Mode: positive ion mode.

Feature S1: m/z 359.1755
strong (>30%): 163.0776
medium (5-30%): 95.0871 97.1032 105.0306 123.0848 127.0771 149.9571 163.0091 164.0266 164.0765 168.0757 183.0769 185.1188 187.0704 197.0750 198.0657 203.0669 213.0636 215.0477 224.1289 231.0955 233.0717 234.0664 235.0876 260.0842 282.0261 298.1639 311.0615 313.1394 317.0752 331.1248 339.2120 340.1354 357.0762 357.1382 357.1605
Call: By mass alone: 127.0771 C7H11O2+, 95.0871 C7H11+. It comes off at 163 s.

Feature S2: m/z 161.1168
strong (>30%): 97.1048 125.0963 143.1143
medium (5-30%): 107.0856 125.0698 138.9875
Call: Composition C8H17O3+; not identified further. This ion alone may not settle the call. It comes off at 163 s.

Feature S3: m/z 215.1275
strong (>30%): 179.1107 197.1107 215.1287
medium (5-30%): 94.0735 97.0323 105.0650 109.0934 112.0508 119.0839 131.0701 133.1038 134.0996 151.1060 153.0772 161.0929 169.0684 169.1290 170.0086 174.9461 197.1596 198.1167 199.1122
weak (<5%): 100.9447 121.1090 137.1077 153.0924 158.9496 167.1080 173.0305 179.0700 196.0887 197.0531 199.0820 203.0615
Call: Ion formula probably C11H19O4+. This ion alone may not settle the call. Much of the strong signal is not assigned to this ion. It comes off at 182 s.

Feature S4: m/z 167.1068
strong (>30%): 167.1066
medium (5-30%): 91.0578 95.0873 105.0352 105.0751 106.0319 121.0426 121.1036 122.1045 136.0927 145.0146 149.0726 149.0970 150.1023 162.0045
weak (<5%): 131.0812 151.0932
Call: Likely formula C10H14O2 ([M+H]+, ion C10H15O2+). It comes off at 201 s.

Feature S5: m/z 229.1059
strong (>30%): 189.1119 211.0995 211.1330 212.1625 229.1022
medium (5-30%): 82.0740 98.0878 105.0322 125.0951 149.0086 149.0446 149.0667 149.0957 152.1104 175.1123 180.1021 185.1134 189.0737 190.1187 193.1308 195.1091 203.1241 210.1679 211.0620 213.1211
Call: Ion formula probably C11H17O5+. This ion alone may not settle the call. It comes off at 202 s.

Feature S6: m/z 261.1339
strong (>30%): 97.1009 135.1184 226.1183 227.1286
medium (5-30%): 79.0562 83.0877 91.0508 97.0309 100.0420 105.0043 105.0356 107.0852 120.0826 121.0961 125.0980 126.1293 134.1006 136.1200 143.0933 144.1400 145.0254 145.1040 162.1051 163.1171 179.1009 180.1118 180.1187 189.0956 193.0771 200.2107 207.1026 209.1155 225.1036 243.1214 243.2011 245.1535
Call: Neutral losses: 3 H2O to 207.1026. By mass alone: 135.1184 C10H15+, 126.1293 C8H16N+, 97.1009 C7H13+. It comes off at 204 s.

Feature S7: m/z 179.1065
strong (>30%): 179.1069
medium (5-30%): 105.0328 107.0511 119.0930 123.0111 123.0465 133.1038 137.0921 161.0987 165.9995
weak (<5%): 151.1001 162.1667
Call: Likely formula C11H14O2 ([M+H]+, ion C11H15O2+). It comes off at 211 s.

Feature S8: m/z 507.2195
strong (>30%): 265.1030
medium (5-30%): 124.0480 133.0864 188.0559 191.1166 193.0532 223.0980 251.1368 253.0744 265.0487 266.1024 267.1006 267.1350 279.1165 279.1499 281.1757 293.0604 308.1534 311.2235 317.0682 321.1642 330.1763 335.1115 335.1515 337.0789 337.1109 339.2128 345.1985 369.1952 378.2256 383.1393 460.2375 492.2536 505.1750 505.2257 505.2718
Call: Tentatively the lipid FA 12:3;O3 (C12H18O5, [2M+Na]+). This ion alone may not settle the call. It comes off at 212 s.
Annotated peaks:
- 335.1515 C18H23O6+ loss of C6H13NaO4
- 321.1642 C16H26NaO5+ loss of C8H10O5
- 311.2235 C18H31O4+ loss of C6H5NaO6
- 293.0604 C12H14NaO7+
- 281.1757 C16H25O4+
- 223.0980 C12H15O4+
- 133.0864 C6H13O3+

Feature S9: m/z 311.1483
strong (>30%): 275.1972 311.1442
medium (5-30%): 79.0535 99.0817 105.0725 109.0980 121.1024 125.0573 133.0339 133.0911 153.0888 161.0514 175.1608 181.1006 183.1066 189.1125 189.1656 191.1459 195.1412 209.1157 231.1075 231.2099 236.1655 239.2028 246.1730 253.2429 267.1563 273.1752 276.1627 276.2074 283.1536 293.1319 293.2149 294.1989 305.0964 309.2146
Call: Neutral losses: CO to 283.1536. By mass alone: 121.1024 C9H13+. It comes off at 222 s.

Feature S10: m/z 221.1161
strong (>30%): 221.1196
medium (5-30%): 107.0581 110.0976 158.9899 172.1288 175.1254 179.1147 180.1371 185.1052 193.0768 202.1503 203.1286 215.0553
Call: Ion formula probably C13H17O3+. This ion alone may not settle the call. Much of the strong signal is not assigned to this ion. It comes off at 225 s.

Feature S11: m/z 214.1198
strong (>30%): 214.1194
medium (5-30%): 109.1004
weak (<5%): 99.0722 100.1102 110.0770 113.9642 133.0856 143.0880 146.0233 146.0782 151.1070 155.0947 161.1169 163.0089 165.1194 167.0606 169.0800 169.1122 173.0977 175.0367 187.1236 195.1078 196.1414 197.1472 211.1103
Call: Composition C12H17NNaO+; not identified further. This ion alone may not settle the call. It comes off at 229 s.

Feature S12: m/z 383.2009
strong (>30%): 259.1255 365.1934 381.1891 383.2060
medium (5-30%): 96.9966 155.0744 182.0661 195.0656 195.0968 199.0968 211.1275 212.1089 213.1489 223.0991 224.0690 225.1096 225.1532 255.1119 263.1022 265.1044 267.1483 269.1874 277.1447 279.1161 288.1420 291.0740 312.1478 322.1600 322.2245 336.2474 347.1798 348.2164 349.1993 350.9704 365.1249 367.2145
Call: Neutral losses: H2O to 365.1934, 2 H2O to 347.1798. It comes off at 235 s.

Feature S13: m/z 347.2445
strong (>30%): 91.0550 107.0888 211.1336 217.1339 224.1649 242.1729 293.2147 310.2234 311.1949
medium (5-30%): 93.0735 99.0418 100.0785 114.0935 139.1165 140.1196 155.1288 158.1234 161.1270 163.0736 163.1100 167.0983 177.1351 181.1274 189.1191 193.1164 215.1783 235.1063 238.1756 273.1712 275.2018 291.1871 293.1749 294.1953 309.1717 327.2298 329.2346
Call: Neutral losses: H2O to 329.2346, 3 H2O to 293.2147. It comes off at 240 s.

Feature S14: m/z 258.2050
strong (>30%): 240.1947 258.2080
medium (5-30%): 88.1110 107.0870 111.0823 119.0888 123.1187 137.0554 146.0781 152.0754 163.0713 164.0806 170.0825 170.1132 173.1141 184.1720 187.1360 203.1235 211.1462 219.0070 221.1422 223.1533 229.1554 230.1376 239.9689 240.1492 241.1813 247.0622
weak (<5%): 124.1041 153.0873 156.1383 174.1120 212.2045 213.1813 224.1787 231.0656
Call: Likely formula C14H27NO3 ([M+H]+, ion C14H28NO3+). It comes off at 249 s.
Annotated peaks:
- 258.2080 C14H28NO3+ precursor
- 241.1813 C14H25O3+ loss of NH3
- 240.1947 C14H26NO2+ loss of H2O
- 174.1120 C8H16NO3+ loss of C6H12
- 156.1383 C9H18NO+ loss of C5H10O2
- 111.0823 C7H11O+ loss of C7H17NO2
- 107.0870 C8H11+ loss of C6H17NO3
- 88.1110 C5H14N+ loss of C9H14O3

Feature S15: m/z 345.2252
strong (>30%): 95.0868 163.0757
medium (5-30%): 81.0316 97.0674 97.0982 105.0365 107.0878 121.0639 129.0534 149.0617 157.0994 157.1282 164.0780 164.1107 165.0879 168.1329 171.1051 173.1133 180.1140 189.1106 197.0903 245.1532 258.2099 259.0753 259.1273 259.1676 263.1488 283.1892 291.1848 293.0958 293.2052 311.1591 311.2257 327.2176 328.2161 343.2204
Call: Neutral losses: H2O to 327.2176. By mass alone: 95.0868 C7H11+. It comes off at 269 s.

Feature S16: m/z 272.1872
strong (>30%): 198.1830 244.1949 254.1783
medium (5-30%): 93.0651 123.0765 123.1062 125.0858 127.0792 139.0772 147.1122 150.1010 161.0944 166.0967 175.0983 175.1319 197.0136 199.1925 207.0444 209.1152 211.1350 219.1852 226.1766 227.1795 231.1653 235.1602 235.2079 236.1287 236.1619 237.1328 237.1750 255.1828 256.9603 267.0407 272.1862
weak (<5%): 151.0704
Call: Neutral losses: H2O to 254.1783, CO to 244.1949. It comes off at 270 s.

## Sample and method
Source given for the study: environmental samples
MS platform: maXis
Sample: material: soil swab near human cadaver; method: reverse phase C18, positive ESI, maXis II; setting: semi-arid steppe facility; treatment: cadaver decomposition
Study: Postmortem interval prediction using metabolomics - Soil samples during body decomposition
